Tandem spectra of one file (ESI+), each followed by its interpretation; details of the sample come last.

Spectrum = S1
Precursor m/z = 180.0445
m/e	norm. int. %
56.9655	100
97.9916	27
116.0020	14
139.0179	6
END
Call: Likely calcium adduct ion: CaC6H10N3O+. Observed at 6.3 min.

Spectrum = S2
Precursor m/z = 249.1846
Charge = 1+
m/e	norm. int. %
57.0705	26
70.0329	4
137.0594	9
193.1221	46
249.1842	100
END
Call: Likely 3',5'-Bis(tert-butyl)-4'-hydroxyacetophenone, CC(=O)c1cc(C(C)(C)C)c(O)c(C(C)(C)C)c1 (C16H24O2, [M+H]+). Observed at 6.4 min.
Candidates for C16H24O2 [M+H]+, with the chance of each: 3',5'-Bis(tert-butyl)-4'-hydroxyacetophenone, CC(=O)c1cc(C(C)(C)C)c(O)c(C(C)(C)C)c1 76% | 1-(3,5-ditert-butyl-2-hydroxyphenyl)ethanone, CC(=O)c1cc(C(C)(C)C)cc(C(C)(C)C)c1O 3% | 7-tert-butyl-2,2,8-trimethyl-3,4-dihydrochromen-6-ol, Cc1c2c(cc(O)c1C(C)(C)C)CCC(C)(C)O2 3% | none of these 18%
Assigned peaks: 249.1842 C16H25O2+ (precursor) | 193.1221 C12H17O2+ (loss of C4H8) | 137.0594 C8H9O2+ | 57.0705 C4H9+

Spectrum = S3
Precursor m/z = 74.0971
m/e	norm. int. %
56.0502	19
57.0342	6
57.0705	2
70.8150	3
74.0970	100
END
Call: Tentative composition C4H12N+. Observed at 6.3 min.

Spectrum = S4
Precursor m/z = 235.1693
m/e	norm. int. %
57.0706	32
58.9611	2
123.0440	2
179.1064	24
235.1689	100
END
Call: Tentatively 3,5-Ditert-butyl-4-hydroxybenzaldehyde, CC(C)(C)c1cc(C=O)cc(C(C)(C)C)c1O or a related isomer (C15H22O2, [M+H]+). Observed at 6.4 min.
Candidates for C15H22O2 [M+H]+, with the chance of each: 3,5-Ditert-butyl-4-hydroxybenzaldehyde, CC(C)(C)c1cc(C=O)cc(C(C)(C)C)c1O 45% | 3,5-Di-tert-butylsalicylaldehyde, CC(C)(C)c1cc(C=O)c(O)c(C(C)(C)C)c1 6% | none of these 49%
Assigned peaks: 235.1689 C15H23O2+ (precursor) | 179.1064 C11H15O2+ (loss of C4H8) | 123.0440 C7H7O2+ | 57.0706 C4H9+

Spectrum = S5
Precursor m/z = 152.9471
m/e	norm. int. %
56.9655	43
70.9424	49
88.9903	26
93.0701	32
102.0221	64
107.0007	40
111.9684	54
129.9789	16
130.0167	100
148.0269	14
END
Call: Not annotated. Observed at 6.4 min.

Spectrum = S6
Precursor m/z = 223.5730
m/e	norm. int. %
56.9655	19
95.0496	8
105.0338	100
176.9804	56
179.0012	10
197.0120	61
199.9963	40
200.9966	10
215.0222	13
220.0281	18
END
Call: No confident match or formula. Observed at 6.3 min.

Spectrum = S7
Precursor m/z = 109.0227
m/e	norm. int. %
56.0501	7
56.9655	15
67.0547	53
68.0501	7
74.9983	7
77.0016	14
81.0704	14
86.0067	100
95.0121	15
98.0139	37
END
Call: Unknown. Observed at 6.4 min.

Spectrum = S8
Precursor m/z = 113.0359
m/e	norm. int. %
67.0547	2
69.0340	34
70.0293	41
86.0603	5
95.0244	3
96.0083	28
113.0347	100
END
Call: Tentatively Uracil, O=c1cc[nH]c(=O)[nH]1 (C4H4N2O2, [M+H]+). Observed at 6.4 min.
Candidates for C4H4N2O2 [M+H]+, with the chance of each: Uracil, O=c1cc[nH]c(=O)[nH]1 52% | none of these 48%
Assigned peaks: 113.0347 C4H5N2O2+ (precursor) | 96.0083 C4H2NO2+ (loss of NH3) | 95.0244 C4H3N2O+ (loss of H2O) | 70.0293 C3H4NO+ (loss of HNCO)

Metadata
Mass spectrometer: Q Exactive Plus
Study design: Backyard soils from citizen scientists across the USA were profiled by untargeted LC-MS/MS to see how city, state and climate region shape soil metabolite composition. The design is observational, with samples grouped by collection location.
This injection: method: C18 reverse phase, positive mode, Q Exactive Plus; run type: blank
Study: Universtiy of Oklahoma USA soils 2019
Accession: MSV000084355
